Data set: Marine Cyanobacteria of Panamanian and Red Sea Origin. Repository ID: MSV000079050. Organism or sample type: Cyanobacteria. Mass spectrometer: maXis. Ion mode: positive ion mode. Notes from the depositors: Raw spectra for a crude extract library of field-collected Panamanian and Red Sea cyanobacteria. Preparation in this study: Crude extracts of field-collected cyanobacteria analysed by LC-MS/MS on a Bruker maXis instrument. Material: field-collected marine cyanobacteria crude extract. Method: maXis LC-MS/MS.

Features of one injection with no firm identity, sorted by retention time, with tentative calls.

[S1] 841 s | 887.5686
887.5710(100)[C55H75N4O6+ (precursor)] 609.2783(53)[C35H37N4O6+]
610.2775(31) 608.2721(19)[C36H38N3O6+]
225.1438(15)[C8H21N2O5+] 607.2957(15)[C36H39N4O5+]
549.2575(14)[C36H37O5+] 559.2365(14)[C34H31N4O4+]
593.2737(14)[C35H37N4O5+] 550.2656(13)
-> Ion formula probably C55H75N4O6+. Confidence 0.58.
Possible structures for C55H74N4O6 [M+H]+ (probability): Bacteriochlorophyll B, CC=C1c2cc3[nH]c4c(c3C)C(=O)C(C(=O)OC)c4c3nc(cc4[nH]c(cc(n2)C1C)c(C(C)=O)c4C)C(C)C3CCC(=O)OCC=C(C)CCCC(C)CCCC(C)CCCC(C)C (15%); C=Cc1c2[nH]c(c1C)C=C1NC(=C3c4[nH]c(c(C)c4C(=O)C3C(=O)OC)C=c3[nH]c(c(C=O)c3CC)=C2)C(CCC(=O)OCC=C(C)CCCC(C)CCCC(C)CCCC(C)C)C1C (5%); C=Cc1c(=CO)c2cc3nc(c4c5nc(cc6[nH]c(cc1[nH]2)c(C)c6CC)=C(C)C5=C(O)C4C(=O)OC)C(CCC(=O)OCC=C(C)CCCC(C)CCCC(C)CCCC(C)C)C3C (4%); other (76%)

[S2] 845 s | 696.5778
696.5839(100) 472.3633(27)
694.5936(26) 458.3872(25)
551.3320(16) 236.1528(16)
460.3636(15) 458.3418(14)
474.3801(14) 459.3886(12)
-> Ion formula probably C41H78NO7+.

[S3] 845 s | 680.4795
663.4550(100)[C42H64O4P+ (loss of NH3)] 495.2663(80)[C30H40O4P+]
551.3261(42)[C34H48O4P+] 664.4544(37)[C41H63NO4P+ (loss of CH4)]
496.2685(29) 439.2050(28)[C26H32O4P+]
552.3361(21) 460.3584(20)
665.4553(16) 607.3947(13)[C38H56O4P+ (loss of C4H11N)]
-> Ion formula probably C42H67NO4P+. Class: Organic phosphoric acids and derivatives. Confidence 0.83.

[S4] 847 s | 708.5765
708.5781(100)[C42H78NO7+ (precursor)] 472.3623(55)[C26H50NO6+]
236.1497(32)[C10H22NO5+] 473.3622(22)
352.2823(11)[C21H38NO3+] 116.0705(8)[C5H10NO2+]
411.3589(8) 706.6065(7)
454.3596(7) 474.3664(7)
-> Ion formula probably C42H78NO7+. Confidence 0.59.
